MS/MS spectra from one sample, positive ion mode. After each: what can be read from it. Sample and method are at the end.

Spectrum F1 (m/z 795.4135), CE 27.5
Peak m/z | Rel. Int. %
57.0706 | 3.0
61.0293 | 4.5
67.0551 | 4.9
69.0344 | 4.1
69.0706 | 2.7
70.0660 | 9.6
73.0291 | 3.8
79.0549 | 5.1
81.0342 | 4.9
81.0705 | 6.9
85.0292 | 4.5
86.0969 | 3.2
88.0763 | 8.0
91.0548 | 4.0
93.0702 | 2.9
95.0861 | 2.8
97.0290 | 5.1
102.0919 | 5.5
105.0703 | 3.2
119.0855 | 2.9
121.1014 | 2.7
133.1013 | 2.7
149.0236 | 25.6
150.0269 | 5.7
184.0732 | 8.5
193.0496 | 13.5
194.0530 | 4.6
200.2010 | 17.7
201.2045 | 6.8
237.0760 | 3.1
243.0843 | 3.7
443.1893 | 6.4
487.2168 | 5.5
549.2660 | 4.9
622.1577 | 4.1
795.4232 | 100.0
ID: Small ions: 133.1013 C10H13+, 121.1014 C9H13+, 119.0855 C9H11+, 105.0703 C8H9+, 102.0919 C5H12NO+, 97.0290 C5H5O2+, 95.0861 C7H11+, 93.0702 C7H9+, 91.0548 C7H7+, 86.0969 C5H12N+. Possible markers: 91.0548 (benzyl or tropylium).

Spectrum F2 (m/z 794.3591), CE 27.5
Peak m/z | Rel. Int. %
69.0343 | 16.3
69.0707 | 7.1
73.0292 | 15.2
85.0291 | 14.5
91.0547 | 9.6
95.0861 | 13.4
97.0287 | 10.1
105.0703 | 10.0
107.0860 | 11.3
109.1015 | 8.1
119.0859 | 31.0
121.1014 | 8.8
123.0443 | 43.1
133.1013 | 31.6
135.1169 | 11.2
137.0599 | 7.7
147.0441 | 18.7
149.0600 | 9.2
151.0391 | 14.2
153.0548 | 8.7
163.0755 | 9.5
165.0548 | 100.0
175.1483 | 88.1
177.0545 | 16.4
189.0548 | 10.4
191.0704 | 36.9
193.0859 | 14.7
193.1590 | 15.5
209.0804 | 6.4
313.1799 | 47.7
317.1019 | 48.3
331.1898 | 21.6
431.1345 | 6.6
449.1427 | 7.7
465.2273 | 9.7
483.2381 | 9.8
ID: Small ions: 153.0548 C8H9O3+, 137.0599 C8H9O2+, 135.1169 C10H15+, 133.1013 C10H13+, 123.0443 C7H7O2+, 121.1014 C9H13+, 119.0859 C9H11+, 109.1015 C8H13+, 107.0860 C8H11+, 105.0703 C8H9+, 97.0287 C5H5O2+, 95.0861 C7H11+, 91.0547 C7H7+.

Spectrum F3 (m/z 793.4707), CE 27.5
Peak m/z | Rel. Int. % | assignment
57.0344 | 2.1 | C3H5O+
61.0293 | 5.2 | C2H5O2+
67.0551 | 4.6 | C5H7+
69.0343 | 4.1 | C4H5O+
69.0707 | 1.2 | C5H9+
71.0499 | 1.7 | C4H7O+
73.0292 | 4.3 | C3H5O2+
79.0549 | 4.1 | C6H7+
81.0343 | 3.6 | C5H5O+
81.0706 | 6.4 | C6H9+
83.0863 | 1.1 | C6H11+
85.0291 | 5.0 | C4H5O2+
87.0447 | 1.0 | C4H7O2+
91.0396 | 2.8 | C3H7O3+
91.0548 | 2.6 | C7H7+
93.0705 | 4.4 | C7H9+
95.0861 | 3.3 | C7H11+
97.0289 | 4.9 | C5H5O2+
97.0654 | 1.1 | C6H9O+
101.0237 | 1.9 | C4H5O3+
105.0705 | 2.1 | C8H9+
107.0860 | 2.3 | C8H11+
109.1015 | 1.4 | C8H13+
119.0863 | 1.4 | C9H11+
121.1014 | 2.2 | C9H13+
127.0395 | 1.7 | C6H7O3+
129.0703 | 1.0 | C10H9+
131.0861 | 1.2 | C10H11+
149.0964 | 1.4 | C10H13O+
243.0838 | 2.0 | C9H16NaO6+
267.1590 | 1.7 | C15H23O4+
297.1675 | 12.4 | C14H26NaO5+
353.1950 | 1.6 | C17H30NaO6+
515.2467 | 10.2 | C23H40NaO11+
519.2944 | 4.5 | C27H44NaO8+
793.4706 | 100.0 | precursor
ID: Ion formula probably C41H70NaO13+. (p = 0.63).

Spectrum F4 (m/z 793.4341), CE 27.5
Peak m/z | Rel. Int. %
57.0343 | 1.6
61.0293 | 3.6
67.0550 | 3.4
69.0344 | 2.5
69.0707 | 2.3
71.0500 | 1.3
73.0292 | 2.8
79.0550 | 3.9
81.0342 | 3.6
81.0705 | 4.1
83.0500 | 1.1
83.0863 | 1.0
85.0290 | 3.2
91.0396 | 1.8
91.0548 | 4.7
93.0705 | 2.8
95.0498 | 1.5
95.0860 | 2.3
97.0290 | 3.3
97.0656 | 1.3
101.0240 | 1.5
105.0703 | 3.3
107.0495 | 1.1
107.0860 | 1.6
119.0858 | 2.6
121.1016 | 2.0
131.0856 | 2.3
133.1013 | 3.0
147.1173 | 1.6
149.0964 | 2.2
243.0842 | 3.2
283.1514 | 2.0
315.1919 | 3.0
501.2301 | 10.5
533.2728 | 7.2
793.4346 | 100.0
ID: Small ions: 149.0964 C10H13O+, 147.1173 C11H15+, 133.1013 C10H13+, 131.0856 C10H11+, 121.1016 C9H13+, 119.0858 C9H11+, 107.0860 C8H11+, 107.0495 C7H7O+, 105.0703 C8H9+, 97.0290 C5H5O2+, 95.0860 C7H11+, 95.0498 C6H7O+, 91.0548 C7H7+, 91.0396 C3H7O3+, 85.0290 C4H5O2+. Possible markers: 91.0548 (benzyl or tropylium).

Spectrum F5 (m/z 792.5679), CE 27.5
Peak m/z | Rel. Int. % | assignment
55.0551 | 2.1 | 
57.0708 | 32.9 | C4H9+
59.0501 | 15.0 | C3H7O+
67.0551 | 4.0 | C5H7+
69.0707 | 2.9 | 
71.0863 | 55.7 | C5H11+
73.0291 | 1.7 | 
73.0656 | 5.1 | C4H9O+
79.0550 | 2.0 | 
81.0705 | 4.2 | C6H9+
83.0861 | 1.9 | 
85.1018 | 30.2 | C6H13+
87.0447 | 19.0 | C4H7O2+
89.0603 | 100.0 | C4H9O2+
91.0548 | 2.0 | 
93.0706 | 2.7 | 
95.0862 | 1.6 | 
103.0760 | 7.0 | C5H11O2+
105.0701 | 1.7 | 
117.0916 | 6.2 | C6H13O2+
119.0856 | 2.6 | 
121.1016 | 1.7 | 
127.1486 | 3.3 | 
130.0865 | 2.3 | 
131.0707 | 6.2 | C6H11O3+
133.0861 | 70.1 | C6H13O3+
175.0973 | 4.5 | C8H15O4+
177.1123 | 27.3 | C8H17O4+
184.0738 | 2.3 | 
185.1908 | 5.0 | C12H25O+
221.1377 | 5.8 | 
229.2165 | 4.3 | C14H29O2+
265.1648 | 2.0 | 
283.1754 | 2.6 | 
591.3618 | 4.0 | 
792.5691 | 1.8 | precursor
ID: Tentatively CCCCCCCCCCOCCOCCOCCOCCOCCOCCOCCOCCOCCOCCOCCOCCOCCOCCO or a related isomer (C38H78O15, [M+NH4]+). Likely class: Organooxygen compounds. (p = 0.69).
Candidates for C38H78O15 [M+NH4]+, with the chance of each: CCCCCCCCCCOCCOCCOCCOCCOCCOCCOCCOCCOCCOCCOCCOCCOCCOCCO: 69% | something else: 31%

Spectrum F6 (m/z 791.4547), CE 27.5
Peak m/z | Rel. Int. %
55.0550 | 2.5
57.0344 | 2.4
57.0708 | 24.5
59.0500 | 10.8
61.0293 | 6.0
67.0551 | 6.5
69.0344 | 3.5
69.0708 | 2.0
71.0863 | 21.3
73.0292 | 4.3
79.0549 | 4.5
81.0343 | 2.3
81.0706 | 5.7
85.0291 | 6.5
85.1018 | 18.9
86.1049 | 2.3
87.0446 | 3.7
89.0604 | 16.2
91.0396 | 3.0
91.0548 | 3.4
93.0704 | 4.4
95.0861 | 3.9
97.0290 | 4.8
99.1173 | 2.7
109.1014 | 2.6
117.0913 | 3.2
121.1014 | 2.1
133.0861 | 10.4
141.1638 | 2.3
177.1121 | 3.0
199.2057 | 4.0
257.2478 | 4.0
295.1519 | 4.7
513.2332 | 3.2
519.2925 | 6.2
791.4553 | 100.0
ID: Small ions: 141.1638 C10H21+, 133.0861 C6H13O3+, 121.1014 C9H13+, 117.0913 C6H13O2+, 109.1014 C8H13+, 99.1173 C7H15+, 97.0290 C5H5O2+, 95.0861 C7H11+, 93.0704 C7H9+, 91.0548 C7H7+, 91.0396 C3H7O3+, 87.0446 C4H7O2+. Possible markers: 133.0861 (polyethylene glycol unit).

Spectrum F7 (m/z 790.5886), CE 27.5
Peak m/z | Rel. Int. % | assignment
55.0550 | 1.9 | 
57.0708 | 100.0 | C4H9+
59.0500 | 21.9 | C3H7O+
67.0550 | 1.5 | 
69.0707 | 3.0 | 
71.0863 | 71.4 | C5H11+
73.0291 | 1.3 | 
73.0658 | 1.5 | 
79.0550 | 1.1 | 
81.0704 | 2.3 | 
83.0861 | 1.8 | 
85.1018 | 55.4 | C6H13+
87.0447 | 13.1 | C4H7O2+
89.0604 | 71.4 | C4H9O2+
95.0861 | 1.5 | 
97.1018 | 2.0 | 
99.1174 | 11.3 | C7H15+
101.0965 | 1.5 | 
107.0707 | 1.5 | 
113.1328 | 3.9 | 
117.0914 | 5.0 | C6H13O2+
130.0863 | 1.5 | 
131.0705 | 5.3 | C6H11O3+
133.0861 | 52.5 | C6H13O3+
155.1796 | 7.7 | C11H23+
175.0966 | 4.1 | C8H15O4+
177.1123 | 20.5 | C8H17O4+
184.0730 | 2.7 | 
213.2216 | 11.4 | C14H29O+
219.1230 | 1.3 | 
221.1380 | 4.5 | C10H21O5+
265.1648 | 1.8 | 
271.2639 | 4.9 | C17H35O2+
283.1748 | 1.1 | 
503.3073 | 5.3 | C22H47O12+
790.5948 | 3.0 | precursor
ID: Likely formula C39H80O14 ([M+NH4]+, ion C39H84NO14+). (p = 0.87).
Candidates for C39H80O14 [M+NH4]+, with the chance of each: CCCCCCCCCCCCCOCCOCCOCCOCCOCCOCCOCCOCCOCCOCCOCCOCCOCCO: 26% | CC(C)CCCCCCCCCCOCCOCCOCCOCCOCCOCCOCCOCCOCCOCCOCCOCCOCCO: 5% | something else: 69%

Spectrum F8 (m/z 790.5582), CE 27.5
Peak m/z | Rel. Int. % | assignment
56.0504 | 1.0 | 
60.0816 | 6.0 | C3H10N+
71.0737 | 3.5 | 
86.0971 | 31.1 | C5H12N+
98.9846 | 3.6 | 
104.1074 | 2.8 | 
125.0000 | 21.2 | C2H6O4P+
184.0734 | 100.0 | C5H15NO4P+
185.0770 | 1.0 | 
610.4557 | 1.0 | 
690.4704 | 1.1 | 
790.5571 | 2.2 | precursor
ID: Tentatively the lipid PC 34:2;O2 (C42H80NO10P, [M+H]+). (p = 0.64).

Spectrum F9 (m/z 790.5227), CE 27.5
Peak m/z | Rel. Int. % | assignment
60.0816 | 7.3 | C3H10N+
71.0738 | 4.3 | 
86.0971 | 35.4 | C5H12N+
98.9846 | 4.2 | H4O4P+
104.1074 | 3.1 | 
125.0001 | 23.8 | C2H6O4P+
184.0734 | 100.0 | C5H15NO4P+
790.5231 | 7.8 | precursor
ID: Ion formula probably C41H77NO11P+. (p = 0.80).

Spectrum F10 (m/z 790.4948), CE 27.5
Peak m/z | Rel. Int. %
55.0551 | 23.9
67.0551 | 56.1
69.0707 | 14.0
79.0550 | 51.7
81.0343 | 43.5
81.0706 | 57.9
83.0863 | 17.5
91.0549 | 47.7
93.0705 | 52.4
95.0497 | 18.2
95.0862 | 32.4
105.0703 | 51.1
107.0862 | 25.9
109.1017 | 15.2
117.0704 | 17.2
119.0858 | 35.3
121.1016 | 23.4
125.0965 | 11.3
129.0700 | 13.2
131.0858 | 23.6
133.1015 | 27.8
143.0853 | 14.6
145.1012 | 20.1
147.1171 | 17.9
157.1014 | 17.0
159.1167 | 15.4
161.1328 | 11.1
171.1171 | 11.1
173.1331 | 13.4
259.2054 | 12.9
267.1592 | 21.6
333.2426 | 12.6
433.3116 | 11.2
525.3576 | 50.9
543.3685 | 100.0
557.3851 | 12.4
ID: Small ions: 173.1331 C13H17+, 171.1171 C13H15+, 161.1328 C12H17+, 159.1167 C12H15+, 157.1014 C12H13+, 147.1171 C11H15+, 145.1012 C11H13+, 143.0853 C11H11+, 133.1015 C10H13+, 131.0858 C10H11+, 129.0700 C10H9+, 125.0965 C8H13O+, 121.1016 C9H13+, 119.0858 C9H11+, 117.0704 C9H9+, 109.1017 C8H13+, 105.0703 C8H9+, 95.0497 C6H7O+, 93.0705 C7H9+.

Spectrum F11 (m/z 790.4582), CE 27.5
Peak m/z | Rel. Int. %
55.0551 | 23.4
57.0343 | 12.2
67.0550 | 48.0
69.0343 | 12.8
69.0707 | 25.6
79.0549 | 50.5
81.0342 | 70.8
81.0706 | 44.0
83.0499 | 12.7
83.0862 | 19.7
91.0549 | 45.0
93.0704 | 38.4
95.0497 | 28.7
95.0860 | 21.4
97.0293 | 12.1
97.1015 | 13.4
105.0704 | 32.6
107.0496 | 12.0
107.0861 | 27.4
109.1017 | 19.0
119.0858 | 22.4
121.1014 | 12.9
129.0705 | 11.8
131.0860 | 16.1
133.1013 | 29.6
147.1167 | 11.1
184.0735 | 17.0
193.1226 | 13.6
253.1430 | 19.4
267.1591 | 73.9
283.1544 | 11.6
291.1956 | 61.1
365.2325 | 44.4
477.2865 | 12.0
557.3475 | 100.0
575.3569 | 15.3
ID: Small ions: 147.1167 C11H15+, 133.1013 C10H13+, 131.0860 C10H11+, 129.0705 C10H9+, 121.1014 C9H13+, 119.0858 C9H11+, 109.1017 C8H13+, 107.0861 C8H11+, 107.0496 C7H7O+, 105.0704 C8H9+, 97.1015 C7H13+, 95.0860 C7H11+, 95.0497 C6H7O+, 93.0704 C7H9+.

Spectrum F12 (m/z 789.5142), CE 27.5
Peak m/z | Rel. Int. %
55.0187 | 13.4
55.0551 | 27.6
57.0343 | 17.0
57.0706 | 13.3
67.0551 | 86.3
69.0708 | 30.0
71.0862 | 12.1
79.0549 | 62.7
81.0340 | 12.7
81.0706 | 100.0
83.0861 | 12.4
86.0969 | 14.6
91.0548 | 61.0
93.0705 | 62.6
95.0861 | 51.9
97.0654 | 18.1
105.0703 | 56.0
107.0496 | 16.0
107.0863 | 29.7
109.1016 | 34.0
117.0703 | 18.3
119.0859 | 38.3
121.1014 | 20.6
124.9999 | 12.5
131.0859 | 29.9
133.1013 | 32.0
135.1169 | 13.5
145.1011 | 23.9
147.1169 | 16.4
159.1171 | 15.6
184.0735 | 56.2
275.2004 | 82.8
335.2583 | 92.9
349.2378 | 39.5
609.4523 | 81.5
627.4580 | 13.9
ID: Precursor loses C6H12O6 to 609.4523. Small ions: 159.1171 C12H15+, 147.1169 C11H15+, 145.1011 C11H13+, 135.1169 C10H15+, 133.1013 C10H13+, 131.0859 C10H11+, 121.1014 C9H13+, 119.0859 C9H11+, 117.0703 C9H9+, 109.1016 C8H13+, 107.0496 C7H7O+, 105.0703 C8H9+, 97.0654 C6H9O+, 95.0861 C7H11+, 93.0705 C7H9+, 91.0548 C7H7+, 86.0969 C5H12N+, 83.0861 C6H11+, 81.0340 C5H5O+. Possible markers: 91.0548 (benzyl or tropylium).

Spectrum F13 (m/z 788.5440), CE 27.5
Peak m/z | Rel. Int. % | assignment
57.0708 | 5.6 | C4H9+
59.0500 | 2.8 | 
60.0816 | 6.7 | C3H10N+
71.0737 | 4.1 | 
71.0863 | 3.9 | 
85.1019 | 3.2 | 
86.0971 | 33.6 | C5H12N+
89.0603 | 1.4 | 
98.9847 | 4.1 | H4O4P+
104.1075 | 3.3 | 
125.0001 | 24.2 | C2H6O4P+
184.0734 | 100.0 | C5H15NO4P+
213.2217 | 1.0 | 
271.2632 | 1.3 | 
788.5460 | 2.5 | precursor
ID: Likely the lipid PS 36:2 (C42H78NO10P, [M+H]+). (p = 0.83).

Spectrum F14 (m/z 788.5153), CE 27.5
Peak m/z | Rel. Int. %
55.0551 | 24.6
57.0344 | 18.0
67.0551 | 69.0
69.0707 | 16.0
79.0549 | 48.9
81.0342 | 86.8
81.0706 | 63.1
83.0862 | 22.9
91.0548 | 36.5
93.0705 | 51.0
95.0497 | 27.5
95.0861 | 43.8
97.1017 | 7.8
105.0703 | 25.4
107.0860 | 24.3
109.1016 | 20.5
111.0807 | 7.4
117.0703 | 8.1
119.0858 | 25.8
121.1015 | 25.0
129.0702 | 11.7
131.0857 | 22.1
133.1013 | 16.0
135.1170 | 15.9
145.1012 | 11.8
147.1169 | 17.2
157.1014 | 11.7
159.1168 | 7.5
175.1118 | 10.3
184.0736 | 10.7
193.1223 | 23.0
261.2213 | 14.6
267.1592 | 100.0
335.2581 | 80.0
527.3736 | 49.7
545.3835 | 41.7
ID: Small ions: 159.1168 C12H15+, 157.1014 C12H13+, 147.1169 C11H15+, 145.1012 C11H13+, 135.1170 C10H15+, 133.1013 C10H13+, 131.0857 C10H11+, 129.0702 C10H9+, 121.1015 C9H13+, 119.0858 C9H11+, 117.0703 C9H9+, 111.0807 C7H11O+, 109.1016 C8H13+, 107.0860 C8H11+, 105.0703 C8H9+, 97.1017 C7H13+, 95.0861 C7H11+, 95.0497 C6H7O+, 93.0705 C7H9+, 91.0548 C7H7+. Possible markers: 91.0548 (benzyl or tropylium).

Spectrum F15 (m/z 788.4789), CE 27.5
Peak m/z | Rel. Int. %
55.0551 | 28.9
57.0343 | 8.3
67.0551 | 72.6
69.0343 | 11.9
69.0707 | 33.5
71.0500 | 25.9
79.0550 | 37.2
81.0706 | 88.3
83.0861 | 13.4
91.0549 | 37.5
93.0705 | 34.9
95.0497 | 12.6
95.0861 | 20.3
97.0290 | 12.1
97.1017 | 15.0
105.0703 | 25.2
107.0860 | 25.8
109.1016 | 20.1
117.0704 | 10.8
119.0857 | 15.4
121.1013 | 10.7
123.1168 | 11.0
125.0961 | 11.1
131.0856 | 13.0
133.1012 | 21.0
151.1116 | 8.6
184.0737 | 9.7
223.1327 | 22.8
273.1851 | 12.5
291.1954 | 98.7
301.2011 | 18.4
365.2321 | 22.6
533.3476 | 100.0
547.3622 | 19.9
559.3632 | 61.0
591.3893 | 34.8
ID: Small ions: 151.1116 C10H15O+, 133.1012 C10H13+, 131.0856 C10H11+, 125.0961 C8H13O+, 123.1168 C9H15+, 121.1013 C9H13+, 119.0857 C9H11+, 117.0704 C9H9+, 109.1016 C8H13+, 107.0860 C8H11+, 105.0703 C8H9+, 97.1017 C7H13+, 97.0290 C5H5O2+, 95.0861 C7H11+, 95.0497 C6H7O+, 93.0705 C7H9+, 83.0861 C6H11+.

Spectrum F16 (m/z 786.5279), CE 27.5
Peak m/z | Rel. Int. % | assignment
60.0816 | 7.0 | C3H10N+
71.0737 | 3.9 | 
86.0971 | 33.0 | C5H12N+
98.9847 | 4.1 | H4O4P+
104.1074 | 3.1 | 
125.0000 | 20.8 | C2H6O4P+
184.0734 | 100.0 | C5H15NO4P+
786.5266 | 6.5 | precursor
ID: Likely the lipid PC 34:4;O2 (C42H76NO10P, [M+H]+). (p = 0.80).

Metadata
Source given for the study: Tamarindus indica
Acquired on: Q Exactive
Data set: Reference metabolome of Tamarindus indica, several tissues, redundant spectra removed
